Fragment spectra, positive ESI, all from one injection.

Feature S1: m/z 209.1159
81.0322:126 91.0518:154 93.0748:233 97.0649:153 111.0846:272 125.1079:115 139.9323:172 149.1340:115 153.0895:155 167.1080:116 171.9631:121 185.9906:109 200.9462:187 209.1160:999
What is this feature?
Unknown. Retention time: 3.9 min.

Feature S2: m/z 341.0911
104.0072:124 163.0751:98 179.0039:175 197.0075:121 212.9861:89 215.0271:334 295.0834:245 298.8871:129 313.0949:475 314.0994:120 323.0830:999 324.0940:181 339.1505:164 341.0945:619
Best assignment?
Neutral losses: H2O to 323.0830, CO to 313.0949, CH2O2 to 295.0834. Formula candidates: C13H17N4O5S+, score 0.12. Retention time: 4.0 min.

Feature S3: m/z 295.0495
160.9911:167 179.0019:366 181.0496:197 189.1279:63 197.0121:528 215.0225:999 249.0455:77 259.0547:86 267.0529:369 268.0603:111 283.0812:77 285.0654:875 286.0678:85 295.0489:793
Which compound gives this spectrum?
Reads as metal adduct ion. (p = 0.83). Retention time: 3.3 min.

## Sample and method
Instrument: maXis
Run type: blank
Method: C18 reverse phase, ESI positive, maXis
Title: Shiseido skin samples
Repository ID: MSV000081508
